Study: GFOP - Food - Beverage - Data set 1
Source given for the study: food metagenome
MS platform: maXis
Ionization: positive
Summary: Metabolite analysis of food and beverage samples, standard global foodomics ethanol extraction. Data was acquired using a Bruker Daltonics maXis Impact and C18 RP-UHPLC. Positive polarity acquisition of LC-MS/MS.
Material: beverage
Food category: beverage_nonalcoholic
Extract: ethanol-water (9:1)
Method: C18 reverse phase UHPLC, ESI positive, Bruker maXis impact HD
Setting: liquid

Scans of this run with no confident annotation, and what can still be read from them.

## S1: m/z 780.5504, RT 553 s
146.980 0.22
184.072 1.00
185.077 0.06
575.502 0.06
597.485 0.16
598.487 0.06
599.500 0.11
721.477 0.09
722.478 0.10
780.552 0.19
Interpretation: Best ion formula, uncertain: C42H80NNaO8P+. Likely class: Glycerophospholipids. Confidence 0.62.
Peaks: 146.980 = C2H5NaO4P+; 721.477 = C39H71NaO8P+ loss of C3H9N; 780.552 = C42H80NNaO8P+ (precursor)

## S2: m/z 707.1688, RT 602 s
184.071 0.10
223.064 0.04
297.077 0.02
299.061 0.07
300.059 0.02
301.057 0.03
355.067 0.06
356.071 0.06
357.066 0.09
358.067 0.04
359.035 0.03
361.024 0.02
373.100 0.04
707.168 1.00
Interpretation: Likely siloxane background ion. A better scan would help confirm this. Confidence 0.93.

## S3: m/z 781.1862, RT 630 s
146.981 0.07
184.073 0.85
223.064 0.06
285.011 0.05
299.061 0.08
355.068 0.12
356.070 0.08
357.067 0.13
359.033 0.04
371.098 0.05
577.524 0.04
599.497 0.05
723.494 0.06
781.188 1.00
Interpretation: Likely siloxane background ion. A better scan would help confirm this. Confidence 0.93.

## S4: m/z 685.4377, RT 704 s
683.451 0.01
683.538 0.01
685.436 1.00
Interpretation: The ion is C42H63NaO4P+. Another ion of the same compound would help confirm this.

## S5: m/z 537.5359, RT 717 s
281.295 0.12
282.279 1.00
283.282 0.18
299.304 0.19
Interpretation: Tentatively N-[2-(hexadecanoylamino)ethyl]hexadecanamide, CCCCCCCCCCCCCCCC(=O)NCCNC(=O)CCCCCCCCCCCCCCC or a related isomer (C34H68N2O2, [M+H]+). Likely class: Fatty Acyls. Confidence 0.68.
Peaks: 281.295 = C18H37N2+; 282.279 = C18H36NO+; 299.304 = C18H39N2O+
Chance of each structure for C34H68N2O2 [M+H]+: N-[2-(hexadecanoylamino)ethyl]hexadecanamide, CCCCCCCCCCCCCCCC(=O)NCCNC(=O)CCCCCCCCCCCCCCC (68%); other (32%)

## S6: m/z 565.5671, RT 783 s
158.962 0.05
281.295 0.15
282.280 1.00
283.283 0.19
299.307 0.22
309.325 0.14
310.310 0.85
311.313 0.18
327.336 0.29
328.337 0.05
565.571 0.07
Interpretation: Tentatively N-[2-(hexadecanoylamino)ethyl]octadecanamide, CCCCCCCCCCCCCCCCCC(=O)NCCNC(=O)CCCCCCCCCCCCCCC or a related isomer (C36H72N2O2, [M+H]+). Likely class: Fatty Acyls. Confidence 0.64.
Peaks: 281.295 = C18H37N2+; 282.280 = C18H36NO+; 309.325 = C20H41N2+; 310.310 = C20H40NO+; 327.336 = C20H43N2O+; 565.571 = C36H73N2O2+ (precursor)
Chance of each structure for C36H72N2O2 [M+H]+: N-[2-(hexadecanoylamino)ethyl]octadecanamide, CCCCCCCCCCCCCCCCCC(=O)NCCNC(=O)CCCCCCCCCCCCCCC (64%); other (36%)

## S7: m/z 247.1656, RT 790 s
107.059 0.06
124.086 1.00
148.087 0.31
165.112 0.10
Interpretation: Best ion formula, uncertain: C12H19N6+. Confidence 0.74.
Peaks: 107.059 = C6H7N2+ loss of C6H12N4; 124.086 = C6H10N3+ loss of C6H9N3; 148.087 = C8H10N3+ loss of C4H9N3

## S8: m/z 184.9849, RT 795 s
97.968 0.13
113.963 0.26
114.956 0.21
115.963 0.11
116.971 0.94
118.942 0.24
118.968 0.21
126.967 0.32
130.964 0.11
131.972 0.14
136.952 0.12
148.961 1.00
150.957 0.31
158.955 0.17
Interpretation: Likely inorganic or metal-containing ion. Confidence 0.80.

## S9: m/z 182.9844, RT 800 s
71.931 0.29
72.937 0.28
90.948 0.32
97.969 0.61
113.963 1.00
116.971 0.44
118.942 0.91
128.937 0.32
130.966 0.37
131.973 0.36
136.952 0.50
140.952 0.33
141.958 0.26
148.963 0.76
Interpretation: Likely inorganic or metal-containing ion. Confidence 0.80.
